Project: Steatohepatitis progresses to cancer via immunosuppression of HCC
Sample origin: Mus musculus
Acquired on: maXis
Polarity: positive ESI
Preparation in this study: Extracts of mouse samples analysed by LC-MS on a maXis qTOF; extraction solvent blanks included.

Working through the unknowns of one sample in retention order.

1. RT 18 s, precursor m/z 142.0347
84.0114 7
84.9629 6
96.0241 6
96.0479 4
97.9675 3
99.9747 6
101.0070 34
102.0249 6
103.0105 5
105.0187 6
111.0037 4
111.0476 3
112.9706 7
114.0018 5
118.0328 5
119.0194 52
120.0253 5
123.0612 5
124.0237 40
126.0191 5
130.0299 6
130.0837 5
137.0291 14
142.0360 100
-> Precursor loses H2O to 124.0237. Formula: undetermined. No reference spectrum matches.

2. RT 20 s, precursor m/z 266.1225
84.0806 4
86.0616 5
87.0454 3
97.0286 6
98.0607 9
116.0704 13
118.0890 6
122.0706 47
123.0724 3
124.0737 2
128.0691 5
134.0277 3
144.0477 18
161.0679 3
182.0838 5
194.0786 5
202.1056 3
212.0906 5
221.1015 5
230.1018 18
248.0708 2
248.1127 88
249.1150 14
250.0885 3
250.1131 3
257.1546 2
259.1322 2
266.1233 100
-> Precursor loses H2O to 248.1127, 2 H2O to 230.1018. Assigned ions: 248.1127 C10H18NO6+, 230.1018 C10H16NO5+. [M+H]+ of C10H19NO7; a weak lead is 1-[(3-carboxypropyl)amino]-1-deoxy-fructofuranose, O=C(O)CCCNCC1(O)OC(CO)C(O)C1O or something close to it. Class: Carboxylic acids and derivatives. (p = 0.50).
Possible structures for C10H19NO7 [M+H]+ (probability): 1-[(3-carboxypropyl)amino]-1-deoxy-fructofuranose, O=C(O)CCCNCC1(O)OC(CO)C(O)C1O: 37% | O=C(O)CCCNCC1(O)OCC(O)C(O)C1O: 3% | none of these: 60%

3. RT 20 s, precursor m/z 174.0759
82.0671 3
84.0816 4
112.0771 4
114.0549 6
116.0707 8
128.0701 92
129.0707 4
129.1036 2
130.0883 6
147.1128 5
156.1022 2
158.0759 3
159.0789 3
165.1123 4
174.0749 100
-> Precursor loses CH2O2 to 128.0701. Best ion formula, uncertain: C7H12NO4+. The call may need more than this one scan. (p = 0.58)

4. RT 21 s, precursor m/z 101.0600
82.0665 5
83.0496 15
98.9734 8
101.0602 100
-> Precursor loses H2O to 83.0496. Best ion formula, uncertain: C5H9O2+. (p = 0.62)

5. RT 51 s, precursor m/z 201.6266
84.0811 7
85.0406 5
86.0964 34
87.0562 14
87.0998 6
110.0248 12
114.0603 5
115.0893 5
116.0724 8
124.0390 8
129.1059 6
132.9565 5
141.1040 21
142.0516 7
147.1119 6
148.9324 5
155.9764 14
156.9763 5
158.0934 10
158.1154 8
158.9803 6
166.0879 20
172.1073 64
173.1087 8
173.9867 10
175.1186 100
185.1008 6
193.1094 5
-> Formula: undetermined. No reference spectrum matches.

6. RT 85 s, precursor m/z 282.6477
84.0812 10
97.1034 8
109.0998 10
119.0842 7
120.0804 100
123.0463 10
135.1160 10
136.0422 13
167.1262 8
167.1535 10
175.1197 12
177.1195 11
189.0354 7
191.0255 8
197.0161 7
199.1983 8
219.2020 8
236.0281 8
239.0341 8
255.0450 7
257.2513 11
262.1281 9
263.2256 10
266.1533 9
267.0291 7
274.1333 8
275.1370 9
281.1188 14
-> Formula: undetermined. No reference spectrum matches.

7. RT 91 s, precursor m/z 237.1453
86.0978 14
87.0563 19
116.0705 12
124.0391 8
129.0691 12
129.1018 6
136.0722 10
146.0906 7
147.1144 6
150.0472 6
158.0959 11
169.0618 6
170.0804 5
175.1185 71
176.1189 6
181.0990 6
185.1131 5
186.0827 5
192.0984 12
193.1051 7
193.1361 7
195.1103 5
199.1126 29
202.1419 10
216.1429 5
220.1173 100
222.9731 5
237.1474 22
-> By mass alone: 116.0705 C5H10NO2+. Formula: undetermined. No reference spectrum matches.

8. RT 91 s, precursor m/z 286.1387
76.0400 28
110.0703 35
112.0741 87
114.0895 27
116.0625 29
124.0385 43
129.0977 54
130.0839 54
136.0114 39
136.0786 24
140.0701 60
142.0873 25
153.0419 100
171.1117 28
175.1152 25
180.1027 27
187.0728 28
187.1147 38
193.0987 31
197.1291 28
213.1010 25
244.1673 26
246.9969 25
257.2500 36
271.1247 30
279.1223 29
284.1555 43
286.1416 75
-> By mass alone: 110.0703 C5H8N3+, 76.0400 C2H6NO2+. Formula: undetermined. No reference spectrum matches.
